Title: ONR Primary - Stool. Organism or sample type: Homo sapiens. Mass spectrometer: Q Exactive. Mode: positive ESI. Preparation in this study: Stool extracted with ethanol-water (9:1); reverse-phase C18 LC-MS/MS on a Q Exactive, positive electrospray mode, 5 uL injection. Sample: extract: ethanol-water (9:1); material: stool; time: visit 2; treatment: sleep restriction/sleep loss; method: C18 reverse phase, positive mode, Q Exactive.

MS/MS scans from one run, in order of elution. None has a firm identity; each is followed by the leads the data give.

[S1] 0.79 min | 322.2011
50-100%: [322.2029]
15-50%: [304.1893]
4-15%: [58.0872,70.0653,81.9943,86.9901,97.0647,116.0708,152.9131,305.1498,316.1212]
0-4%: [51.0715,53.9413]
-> Peaks explained: 116.0708 C5H10NO2+, 97.0647 C6H9O+. Composition C18H28NO4+; not identified further.

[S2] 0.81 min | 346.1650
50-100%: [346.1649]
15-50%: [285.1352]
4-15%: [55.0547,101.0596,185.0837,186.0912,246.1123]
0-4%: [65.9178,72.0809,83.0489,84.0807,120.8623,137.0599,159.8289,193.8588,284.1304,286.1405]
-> Tentative formulas, best first: C19H24NO5+ (76% of fragment height). Assuming C19H24NO5+: fragments: 246.1123 C14H16NO3+, 186.0912 C12H12NO+, 101.0596 C5H9O2+, 55.0547 C4H7+. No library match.

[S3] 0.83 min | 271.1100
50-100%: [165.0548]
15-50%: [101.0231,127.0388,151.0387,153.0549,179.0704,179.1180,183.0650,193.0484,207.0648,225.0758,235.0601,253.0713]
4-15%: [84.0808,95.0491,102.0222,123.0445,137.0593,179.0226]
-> Small ions: 153.0549 C8H9O3+, 127.0388 C6H7O3+, 123.0445 C7H7O2+, 101.0231 C4H5O3+, 95.0491 C6H7O+. No formula scored well. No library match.

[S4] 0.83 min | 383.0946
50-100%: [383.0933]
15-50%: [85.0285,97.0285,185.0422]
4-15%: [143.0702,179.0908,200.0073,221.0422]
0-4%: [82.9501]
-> Mass differences fit C6H10O5 to 221.0422. Fragment formulas: 221.0422 C9H10NaO5+, 185.0422 C6H10NaO5+, 179.0908 C7H15O5+, 143.0702 C7H11O3+, 97.0285 C5H5O2+, 85.0285 C4H5O2+. Likely formula C15H20O10 ([M+Na]+, ion C15H20NaO10+). Confidence 0.74.
Candidates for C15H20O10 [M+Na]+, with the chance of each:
- Glucosyringic acid, COc1cc(C(=O)O)cc(OC)c1OC1OC(CO)C(O)C(O)C1O (0.13)
- O=C(O)C(O)Cc1ccc(OC2OC(CO)C(O)C(O)C2O)c(O)c1 (0.04)
- COc1cc(OC)c(OC2OC(CO)C(O)C(O)C2O)c(C(=O)O)c1 (0.03)
- not listed (0.80)

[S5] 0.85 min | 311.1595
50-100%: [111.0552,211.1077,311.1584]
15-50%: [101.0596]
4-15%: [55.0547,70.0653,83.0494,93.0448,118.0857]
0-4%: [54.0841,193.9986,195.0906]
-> Tentative formulas, best first: C15H23N2O5+ (87% of fragment height). Top candidate: [M+H]+ of C15H22N2O5. Assuming C15H23N2O5+: main product ions: 211.1077 C10H15N2O3+, 111.0552 C5H7N2O+, 101.0596 C5H9O2+. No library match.

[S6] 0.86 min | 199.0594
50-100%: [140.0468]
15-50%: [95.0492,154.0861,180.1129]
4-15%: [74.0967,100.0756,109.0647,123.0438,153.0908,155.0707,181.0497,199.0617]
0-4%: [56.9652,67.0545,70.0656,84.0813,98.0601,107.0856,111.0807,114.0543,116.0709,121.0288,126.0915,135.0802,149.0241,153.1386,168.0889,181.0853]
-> Mass differences fit CO2 to 155.0707. Assigned ions: 181.0497 C9H9O4+, 155.0707 C8H11O3+, 123.0438 C7H7O2+, 95.0492 C6H7O+. Likely Syringic acid, COc1cc(C(=O)O)cc(OC)c1O (C9H10O5, [M+H]+). Class: Benzene and substituted derivatives. Confidence 0.78.
Candidates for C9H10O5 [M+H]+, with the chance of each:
- Syringic acid, COc1cc(C(=O)O)cc(OC)c1O (0.78)
- not listed (0.22)

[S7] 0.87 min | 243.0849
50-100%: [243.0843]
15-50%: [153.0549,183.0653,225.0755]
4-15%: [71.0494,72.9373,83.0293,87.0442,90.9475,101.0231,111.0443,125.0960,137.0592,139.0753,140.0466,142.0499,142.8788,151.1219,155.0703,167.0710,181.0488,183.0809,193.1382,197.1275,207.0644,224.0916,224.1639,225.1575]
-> Mass differences fit H2O to 225.0755, 2 H2O to 207.0644. Small ions: 155.0703 C8H11O3+, 153.0549 C8H9O3+, 125.0960 C8H13O+, 101.0231 C4H5O3+, 71.0494 C4H7O+. Tentative formulas, best first: C10H12N4NaO2+ (70% of fragment height). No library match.

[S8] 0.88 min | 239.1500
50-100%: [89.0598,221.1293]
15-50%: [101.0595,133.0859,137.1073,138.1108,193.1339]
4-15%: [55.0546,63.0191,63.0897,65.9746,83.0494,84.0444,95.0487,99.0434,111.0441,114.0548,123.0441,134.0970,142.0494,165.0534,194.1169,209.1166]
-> Small ions: 137.1073 C8H13N2+, 133.0859 C6H13O3+, 114.0548 C5H8NO2+, 89.0598 C4H9O2+, 84.0444 C4H6NO+. Often a marker: 133.0859 (polyethylene glycol unit), 89.0598 (polyethylene glycol unit); isomers are possible. No formula scored well. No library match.
